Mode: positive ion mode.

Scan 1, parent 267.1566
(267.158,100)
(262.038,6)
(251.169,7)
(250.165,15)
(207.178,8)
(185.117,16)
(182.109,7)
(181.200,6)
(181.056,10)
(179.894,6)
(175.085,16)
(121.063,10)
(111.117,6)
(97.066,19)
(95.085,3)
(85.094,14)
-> Ion formula probably C13H24NaO4+. This scan alone may not settle the call. Elutes at 4.5 min.

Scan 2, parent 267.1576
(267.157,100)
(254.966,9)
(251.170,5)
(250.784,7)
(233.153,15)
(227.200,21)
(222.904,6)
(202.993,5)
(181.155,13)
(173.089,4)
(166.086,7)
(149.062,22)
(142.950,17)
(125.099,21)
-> Ion formula probably C15H23O4+. This scan alone may not settle the call. Elutes at 4.5 min.

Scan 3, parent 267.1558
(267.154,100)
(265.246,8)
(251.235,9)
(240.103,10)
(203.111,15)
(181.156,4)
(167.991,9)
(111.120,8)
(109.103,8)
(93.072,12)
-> Ion formula probably C13H24NaO4+. This scan alone may not settle the call. Elutes at 4.5 min.

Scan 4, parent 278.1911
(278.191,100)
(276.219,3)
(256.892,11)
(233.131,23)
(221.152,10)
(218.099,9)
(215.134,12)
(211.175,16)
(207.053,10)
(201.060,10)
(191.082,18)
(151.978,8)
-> Ion formula C20H24N+; adduct and structure open. This scan alone may not settle the call. Elutes at 4.5 min.

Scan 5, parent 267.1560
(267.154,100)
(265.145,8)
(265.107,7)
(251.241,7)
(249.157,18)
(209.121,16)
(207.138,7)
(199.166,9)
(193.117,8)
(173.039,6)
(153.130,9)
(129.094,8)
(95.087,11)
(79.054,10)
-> Ion formula probably C13H24NaO4+. This scan alone may not settle the call. Elutes at 4.6 min.

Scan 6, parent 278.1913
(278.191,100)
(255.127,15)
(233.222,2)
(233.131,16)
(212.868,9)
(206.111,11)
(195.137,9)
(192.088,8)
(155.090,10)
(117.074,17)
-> Ion formula C20H24N+; adduct and structure open. This scan alone may not settle the call. Elutes at 4.6 min.

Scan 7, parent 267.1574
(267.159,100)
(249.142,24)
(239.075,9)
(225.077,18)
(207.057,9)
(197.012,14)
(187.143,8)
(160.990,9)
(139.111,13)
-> Ion formula probably C15H23O4+. This scan alone may not settle the call. Elutes at 4.8 min.

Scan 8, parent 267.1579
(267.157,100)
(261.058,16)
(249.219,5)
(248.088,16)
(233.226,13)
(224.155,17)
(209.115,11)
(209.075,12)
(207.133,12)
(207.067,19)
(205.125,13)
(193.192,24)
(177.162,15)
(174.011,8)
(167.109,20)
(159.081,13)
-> Ion formula probably C15H23O4+. This scan alone may not settle the call. Much of the strong signal is not assigned to this ion. Elutes at 4.9 min.

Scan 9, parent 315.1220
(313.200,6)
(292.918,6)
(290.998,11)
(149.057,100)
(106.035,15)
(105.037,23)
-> Ion formula C18H19O5+; adduct and structure open. This scan alone may not settle the call. Much of the strong signal is not assigned to this ion. Elutes at 4.9 min.

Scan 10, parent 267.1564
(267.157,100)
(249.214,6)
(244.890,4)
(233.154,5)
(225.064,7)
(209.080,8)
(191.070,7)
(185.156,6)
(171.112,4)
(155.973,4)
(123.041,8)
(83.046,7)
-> Ion formula C13H24NaO4+; adduct and structure open. This scan alone may not settle the call. Elutes at 4.9 min.

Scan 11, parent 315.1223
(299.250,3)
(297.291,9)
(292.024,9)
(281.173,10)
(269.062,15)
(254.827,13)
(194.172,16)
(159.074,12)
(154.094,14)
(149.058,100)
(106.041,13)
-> Ion formula probably C18H19O5+. Much of the strong signal is not assigned to this ion. Elutes at 4.9 min.

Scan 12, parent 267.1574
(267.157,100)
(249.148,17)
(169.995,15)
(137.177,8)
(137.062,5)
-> Ion formula probably C13H24NaO4+. This scan alone may not settle the call. Elutes at 4.9 min.

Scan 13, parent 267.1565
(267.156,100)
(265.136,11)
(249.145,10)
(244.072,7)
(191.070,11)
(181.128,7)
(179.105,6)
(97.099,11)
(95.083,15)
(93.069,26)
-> Ion formula probably C13H24NaO4+. (p = 0.58). Elutes at 4.9 min.

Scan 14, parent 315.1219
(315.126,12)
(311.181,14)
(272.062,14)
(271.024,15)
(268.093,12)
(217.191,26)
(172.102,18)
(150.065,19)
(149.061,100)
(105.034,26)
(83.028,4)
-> Ion formula probably C18H19O5+. This scan alone may not settle the call. Much of the strong signal is not assigned to this ion. Elutes at 5.0 min.

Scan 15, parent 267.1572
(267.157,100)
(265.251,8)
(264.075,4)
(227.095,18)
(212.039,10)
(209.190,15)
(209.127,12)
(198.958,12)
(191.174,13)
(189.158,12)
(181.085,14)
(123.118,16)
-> Ion formula C15H23O4+; adduct and structure open. This scan alone may not settle the call. Elutes at 5.0 min.

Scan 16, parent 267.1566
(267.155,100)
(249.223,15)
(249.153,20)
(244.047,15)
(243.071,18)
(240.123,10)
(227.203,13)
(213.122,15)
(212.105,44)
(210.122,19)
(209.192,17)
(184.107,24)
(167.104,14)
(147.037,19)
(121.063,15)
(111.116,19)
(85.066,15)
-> By mass alone: 111.116 C8H15+, 85.066 C5H9O+. Elutes at 5.0 min.

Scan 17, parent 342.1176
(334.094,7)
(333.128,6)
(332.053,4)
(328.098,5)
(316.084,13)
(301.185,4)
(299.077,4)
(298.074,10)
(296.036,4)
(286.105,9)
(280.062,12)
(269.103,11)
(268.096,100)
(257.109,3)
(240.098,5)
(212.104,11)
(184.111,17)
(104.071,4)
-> Reads as metal adduct ion. (p = 0.51). Elutes at 5.0 min.

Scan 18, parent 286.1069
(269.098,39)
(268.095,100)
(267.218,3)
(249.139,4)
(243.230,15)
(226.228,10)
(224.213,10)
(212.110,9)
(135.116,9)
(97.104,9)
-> Ion formula probably C16H16NO4+. This scan alone may not settle the call. (p = 0.84). Elutes at 5.0 min.
Structure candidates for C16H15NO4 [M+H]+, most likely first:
Coumarin 343, O=C(O)c1cc2cc3c4c(c2oc1=O)CCCN4CCC3, p=0.11
other, p=0.89

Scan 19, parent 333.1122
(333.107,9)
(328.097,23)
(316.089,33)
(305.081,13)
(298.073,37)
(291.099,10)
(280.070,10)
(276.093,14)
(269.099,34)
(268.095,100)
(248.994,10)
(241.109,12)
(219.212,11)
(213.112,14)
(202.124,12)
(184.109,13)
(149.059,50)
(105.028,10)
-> Candidate ion formulas, none certain: C13H21N2O6S+ (59% of fragment height). Losses from the precursor: C2H4 to 305.081. Elutes at 5.1 min.

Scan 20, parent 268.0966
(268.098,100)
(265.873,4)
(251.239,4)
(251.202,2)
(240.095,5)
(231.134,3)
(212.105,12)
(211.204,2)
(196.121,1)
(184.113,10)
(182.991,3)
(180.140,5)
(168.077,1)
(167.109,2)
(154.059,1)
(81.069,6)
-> Ion formula probably C16H14NO3+. Elutes at 5.1 min.

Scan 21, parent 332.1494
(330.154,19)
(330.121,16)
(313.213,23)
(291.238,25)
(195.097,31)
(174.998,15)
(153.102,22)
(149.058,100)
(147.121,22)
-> Ion formula probably C18H22NO5+. Much of the strong signal is not assigned to this ion. Elutes at 5.1 min.

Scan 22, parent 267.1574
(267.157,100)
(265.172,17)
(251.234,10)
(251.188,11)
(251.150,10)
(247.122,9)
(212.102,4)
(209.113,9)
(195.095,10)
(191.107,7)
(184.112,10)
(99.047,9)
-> Ion formula probably C15H23O4+. This scan alone may not settle the call. Elutes at 5.1 min.

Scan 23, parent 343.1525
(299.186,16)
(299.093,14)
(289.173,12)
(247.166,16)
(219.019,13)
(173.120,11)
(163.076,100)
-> Ion formula probably C20H23O5+. This scan alone may not settle the call. Elutes at 5.1 min.

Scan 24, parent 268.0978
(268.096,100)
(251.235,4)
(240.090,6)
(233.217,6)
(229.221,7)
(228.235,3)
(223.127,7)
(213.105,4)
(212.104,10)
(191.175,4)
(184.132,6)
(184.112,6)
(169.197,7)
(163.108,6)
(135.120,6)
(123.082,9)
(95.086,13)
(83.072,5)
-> Ion formula probably C16H14NO3+. This scan alone may not settle the call. Elutes at 5.1 min.

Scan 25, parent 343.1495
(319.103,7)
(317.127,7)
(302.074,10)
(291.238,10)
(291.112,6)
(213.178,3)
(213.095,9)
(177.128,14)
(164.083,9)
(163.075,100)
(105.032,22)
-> Candidate ion formulas, none certain: C15H23N2O7+ (67% of fragment height). Elutes at 5.2 min.

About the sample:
Instrument: maXis
Study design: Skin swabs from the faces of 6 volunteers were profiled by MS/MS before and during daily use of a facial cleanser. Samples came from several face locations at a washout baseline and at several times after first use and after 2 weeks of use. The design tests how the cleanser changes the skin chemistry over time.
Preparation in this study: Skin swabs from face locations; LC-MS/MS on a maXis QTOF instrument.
Run type: pooled QC
Dataset: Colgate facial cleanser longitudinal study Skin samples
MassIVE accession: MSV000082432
